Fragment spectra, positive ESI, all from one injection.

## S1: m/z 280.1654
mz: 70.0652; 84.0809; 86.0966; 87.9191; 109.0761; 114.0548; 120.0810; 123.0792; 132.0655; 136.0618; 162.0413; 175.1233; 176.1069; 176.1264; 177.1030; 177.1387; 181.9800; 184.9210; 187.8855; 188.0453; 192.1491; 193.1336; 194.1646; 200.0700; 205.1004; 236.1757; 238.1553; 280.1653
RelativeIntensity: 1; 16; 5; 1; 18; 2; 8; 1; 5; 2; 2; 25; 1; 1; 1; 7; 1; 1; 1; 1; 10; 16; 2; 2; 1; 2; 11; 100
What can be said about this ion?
C14H22N3O3+; most likely C14H21N3O3 as [M+H]+. No structure assigned. Retention 0.8 min.
Peak assignments: 280.1653 = C14H22N3O3+ precursor | 238.1553 = C12H20N3O2+ (C2H2O lost) | 236.1757 = C13H22N3O+ (CO2 lost) | 194.1646 = C11H20N3+ (C3H2O3 lost) | 193.1336 = C11H17N2O+ (C3H5NO2 lost) | 192.1491 = C11H18N3+ (C3H4O3 lost) | 177.1387 = C11H17N2+ | 177.1030 = C10H13N2O+ | 176.1069 = C11H14NO+ | 175.1233 = C11H15N2+ | 132.0655 = C5H10NO3+ | 120.0810 = C8H10N+ | 114.0548 = C5H8NO2+ | 109.0761 = C6H9N2+ | 86.0966 = C5H12N+ | 84.0809 = C5H10N+ | 70.0652 = C4H8N+

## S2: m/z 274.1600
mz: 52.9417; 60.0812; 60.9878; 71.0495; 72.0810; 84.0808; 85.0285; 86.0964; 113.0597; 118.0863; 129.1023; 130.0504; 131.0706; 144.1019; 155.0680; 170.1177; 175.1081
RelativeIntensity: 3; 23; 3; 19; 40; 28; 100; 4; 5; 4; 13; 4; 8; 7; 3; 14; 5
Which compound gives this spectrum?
Low-mass fragments fit 170.1177 C9H16NO2+, 144.1019 C7H14NO2+, 129.1023 C6H13N2O+, 85.0285 C4H5O2+, 84.0808 C5H10N+, 72.0810 C4H10N+, 71.0495 C4H7O+, 60.0812 C3H10N+. Often a marker: 85.0285 (the acylcarnitine marker), 84.0808 (lysine or pipecolate immonium); isomers are possible. Formula: undetermined. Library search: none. Retention 0.9 min.

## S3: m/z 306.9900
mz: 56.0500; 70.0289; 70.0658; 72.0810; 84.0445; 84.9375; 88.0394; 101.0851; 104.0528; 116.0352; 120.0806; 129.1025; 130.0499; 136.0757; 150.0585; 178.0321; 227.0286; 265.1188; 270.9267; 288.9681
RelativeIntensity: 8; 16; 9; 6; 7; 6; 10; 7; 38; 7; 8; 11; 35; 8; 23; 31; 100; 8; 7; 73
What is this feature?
Low-mass fragments fit 88.0394 C3H6NO2+, 84.0445 C4H6NO+, 72.0810 C4H10N+, 70.0658 C4H8N+, 70.0289 C3H4NO+, 56.0500 C3H6N+. Formula: undetermined. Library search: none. Retention 0.9 min.

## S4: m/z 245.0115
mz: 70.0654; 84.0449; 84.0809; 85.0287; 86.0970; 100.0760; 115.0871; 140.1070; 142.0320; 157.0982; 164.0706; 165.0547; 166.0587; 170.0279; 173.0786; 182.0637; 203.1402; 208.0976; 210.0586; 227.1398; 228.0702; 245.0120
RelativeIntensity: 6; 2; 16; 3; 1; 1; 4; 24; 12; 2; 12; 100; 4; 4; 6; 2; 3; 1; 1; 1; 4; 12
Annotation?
Precursor loses SO3 to 165.0547. Formula: undetermined. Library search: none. Retention 0.9 min.

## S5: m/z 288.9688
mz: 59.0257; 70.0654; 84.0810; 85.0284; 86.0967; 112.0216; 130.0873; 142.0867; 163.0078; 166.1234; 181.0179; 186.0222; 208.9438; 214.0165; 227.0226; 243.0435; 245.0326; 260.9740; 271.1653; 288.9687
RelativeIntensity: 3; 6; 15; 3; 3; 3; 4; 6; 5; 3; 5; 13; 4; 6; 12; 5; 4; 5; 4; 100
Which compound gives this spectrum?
Precursor loses CO to 260.9740. Low-mass fragments fit 86.0967 C5H12N+, 85.0284 C4H5O2+, 84.0810 C5H10N+, 70.0654 C4H8N+. Often a marker: 86.0967 (leucine or isoleucine immonium), 84.0810 (lysine or pipecolate immonium), 70.0654 (proline immonium); isomers are possible. Formula: undetermined. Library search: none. Retention 0.9 min.

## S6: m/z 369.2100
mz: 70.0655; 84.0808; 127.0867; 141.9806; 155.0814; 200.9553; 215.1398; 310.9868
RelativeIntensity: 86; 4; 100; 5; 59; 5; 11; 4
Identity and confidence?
Low-mass fragments fit 155.0814 C7H11N2O2+, 127.0867 C6H11N2O+, 70.0655 C4H8N+. Often a marker: 70.0655 (proline immonium); isomers are possible. Formula: undetermined. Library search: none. Retention 0.9 min.

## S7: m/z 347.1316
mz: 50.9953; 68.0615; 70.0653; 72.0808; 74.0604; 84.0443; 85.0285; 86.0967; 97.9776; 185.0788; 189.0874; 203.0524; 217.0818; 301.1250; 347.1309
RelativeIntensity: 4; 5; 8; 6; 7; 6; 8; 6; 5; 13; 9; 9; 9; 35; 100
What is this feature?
Precursor loses CH2O2 to 301.1250, C6H10O5 to 185.0788. Low-mass fragments fit 86.0967 C5H12N+, 85.0285 C4H5O2+, 84.0443 C4H6NO+, 74.0604 C3H8NO+, 72.0808 C4H10N+, 70.0653 C4H8N+. Often a marker: 86.0967 (leucine or isoleucine immonium), 84.0443 (glutamate or glutamine fragment), 70.0653 (proline immonium); isomers are possible. Formula: undetermined. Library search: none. Retention 0.9 min.

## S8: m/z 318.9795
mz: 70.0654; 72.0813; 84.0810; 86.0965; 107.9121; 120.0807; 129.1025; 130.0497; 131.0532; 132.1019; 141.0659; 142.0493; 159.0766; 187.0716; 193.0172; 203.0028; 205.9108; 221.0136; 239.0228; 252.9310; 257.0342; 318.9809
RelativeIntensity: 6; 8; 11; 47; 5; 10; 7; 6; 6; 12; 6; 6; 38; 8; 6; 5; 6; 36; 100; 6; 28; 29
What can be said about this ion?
Precursor loses SO3 to 239.0228. Low-mass fragments fit 86.0965 C5H12N+, 84.0810 C5H10N+, 72.0813 C4H10N+, 70.0654 C4H8N+. Often a marker: 86.0965 (leucine or isoleucine immonium); isomers are possible. Formula: undetermined. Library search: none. Retention 0.9 min.

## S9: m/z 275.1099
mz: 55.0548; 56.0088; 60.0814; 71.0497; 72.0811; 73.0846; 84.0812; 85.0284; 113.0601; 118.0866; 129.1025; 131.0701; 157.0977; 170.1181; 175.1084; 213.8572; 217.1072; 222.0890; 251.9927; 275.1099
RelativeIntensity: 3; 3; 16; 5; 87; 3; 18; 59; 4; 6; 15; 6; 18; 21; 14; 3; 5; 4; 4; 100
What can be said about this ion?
Low-mass fragments fit 131.0701 C6H11O3+, 129.1025 C6H13N2O+, 118.0866 C5H12NO2+, 85.0284 C4H5O2+, 84.0812 C5H10N+, 72.0811 C4H10N+, 71.0497 C4H7O+, 60.0814 C3H10N+. Often a marker: 85.0284 (the acylcarnitine marker), 84.0812 (lysine or pipecolate immonium); isomers are possible. Formula candidates: C8H15N6O5+ (score 0.38, explains 75%). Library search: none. Retention 0.9 min.

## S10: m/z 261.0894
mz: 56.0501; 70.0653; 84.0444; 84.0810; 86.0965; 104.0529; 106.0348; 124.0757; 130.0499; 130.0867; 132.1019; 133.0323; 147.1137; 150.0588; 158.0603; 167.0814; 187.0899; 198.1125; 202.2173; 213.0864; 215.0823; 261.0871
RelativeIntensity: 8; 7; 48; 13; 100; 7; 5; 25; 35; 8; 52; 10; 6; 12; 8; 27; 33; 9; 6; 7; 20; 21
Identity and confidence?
Ion formula probably C10H17N2O4S+. Class: Carboxylic acids and derivatives. Retention 0.9 min.
Peak assignments: 213.0864 = C9H13N2O4+ (CH4S lost) | 198.1125 = C10H16NO3+ (HNOS lost) | 187.0899 = C8H15N2OS+ (C2H2O3 lost) | 167.0814 = C8H11N2O2+ (C2H6O2S lost) | 158.0603 = C10H8NO+ | 150.0588 = C5H12NO2S+ | 147.1137 = C6H15N2O2+ | 133.0323 = C5H9O2S+ | 132.1019 = C6H14NO2+ | 130.0867 = C6H12NO2+ | 130.0499 = C5H8NO3+ | 124.0757 = C7H10NO+ | 104.0529 = C4H10NS+ | 86.0965 = C5H12N+ | 84.0810 = C5H10N+ | 84.0444 = C4H6NO+ | 70.0653 = C4H8N+ | 56.0501 = C3H6N+

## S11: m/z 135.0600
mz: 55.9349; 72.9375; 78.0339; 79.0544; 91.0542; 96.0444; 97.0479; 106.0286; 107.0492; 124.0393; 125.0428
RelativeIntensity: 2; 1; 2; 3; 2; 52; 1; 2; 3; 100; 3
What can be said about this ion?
Formula: undetermined. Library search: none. Retention 1.0 min.

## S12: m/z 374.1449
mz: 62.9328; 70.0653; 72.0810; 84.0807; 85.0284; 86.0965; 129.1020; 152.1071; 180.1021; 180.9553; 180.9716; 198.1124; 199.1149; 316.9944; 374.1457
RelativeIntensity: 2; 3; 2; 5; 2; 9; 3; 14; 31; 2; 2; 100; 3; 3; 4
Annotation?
C16H24NO9+; most likely C16H23NO9 as [M+H]+. No structure assigned. Retention 1.0 min.
Peak assignments: 374.1457 = C16H24NO9+ precursor | 198.1124 = C10H16NO3+ | 180.1021 = C10H14NO2+ | 152.1071 = C9H14NO+ | 86.0965 = C5H12N+ | 84.0807 = C5H10N+

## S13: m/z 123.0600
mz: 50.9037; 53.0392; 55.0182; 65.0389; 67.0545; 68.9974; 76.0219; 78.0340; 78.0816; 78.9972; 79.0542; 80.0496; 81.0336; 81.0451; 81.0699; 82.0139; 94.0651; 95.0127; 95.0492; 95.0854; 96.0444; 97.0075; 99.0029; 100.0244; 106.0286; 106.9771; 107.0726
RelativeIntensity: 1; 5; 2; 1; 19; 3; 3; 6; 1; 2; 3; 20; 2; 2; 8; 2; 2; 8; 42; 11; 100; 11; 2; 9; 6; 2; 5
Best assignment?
Formula: undetermined. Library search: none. Retention 1.0 min.

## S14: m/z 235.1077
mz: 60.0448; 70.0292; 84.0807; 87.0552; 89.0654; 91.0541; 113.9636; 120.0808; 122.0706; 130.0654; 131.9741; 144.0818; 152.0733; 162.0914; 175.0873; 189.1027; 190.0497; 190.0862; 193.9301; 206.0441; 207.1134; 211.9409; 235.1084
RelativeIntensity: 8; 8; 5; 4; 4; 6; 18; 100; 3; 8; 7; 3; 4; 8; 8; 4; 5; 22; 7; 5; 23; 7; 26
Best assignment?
Ion formula probably C12H15N2O3+. This spectrum alone may not be enough to confirm it. Retention 1.0 min.
Peak assignments: 235.1084 = C12H15N2O3+ precursor | 207.1134 = C11H15N2O2+ (CO lost) | 190.0862 = C11H12NO2+ (CH3NO lost) | 190.0497 = C10H8NO3+ (C2H7N lost) | 175.0873 = C10H11N2O+ (C2H4O2 lost) | 162.0914 = C10H12NO+ (C2H3NO2 lost) | 130.0654 = C9H8N+ | 120.0808 = C8H10N+ | 91.0541 = C7H7+ | 84.0807 = C5H10N+ | 70.0292 = C3H4NO+ | 60.0448 = C2H6NO+

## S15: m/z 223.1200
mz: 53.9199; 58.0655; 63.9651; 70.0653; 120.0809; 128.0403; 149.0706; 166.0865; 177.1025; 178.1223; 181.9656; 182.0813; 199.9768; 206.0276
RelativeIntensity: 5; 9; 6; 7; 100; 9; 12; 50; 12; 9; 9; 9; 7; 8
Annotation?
Low-mass fragments fit 120.0809 C8H10N+, 70.0653 C4H8N+, 58.0655 C3H8N+. Often a marker: 120.0809 (phenylalanine immonium); isomers are possible. Formula candidates: C10H15N4O2+ (score 0.11, explains 57%). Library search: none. Retention 1.0 min.

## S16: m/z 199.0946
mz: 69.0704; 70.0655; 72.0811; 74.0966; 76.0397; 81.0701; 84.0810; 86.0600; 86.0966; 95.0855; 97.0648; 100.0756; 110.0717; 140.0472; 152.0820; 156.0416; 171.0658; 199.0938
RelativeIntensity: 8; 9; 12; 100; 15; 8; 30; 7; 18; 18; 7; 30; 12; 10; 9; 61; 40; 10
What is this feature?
Low-mass fragments fit 152.0820 C7H10N3O+, 97.0648 C6H9O+, 95.0855 C7H11+, 76.0397 C2H6NO2+, 70.0655 C4H8N+, 69.0704 C5H9+. Formula: undetermined. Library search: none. Retention 1.0 min.

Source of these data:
Sample origin: Mus musculus
Acquired on: Q Exactive
Extract: methanol-water (1:1)
Sex: female
Method: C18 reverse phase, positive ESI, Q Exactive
Material: kidney
Dataset: ABX 3D Mouse Plates 17-21
Accession: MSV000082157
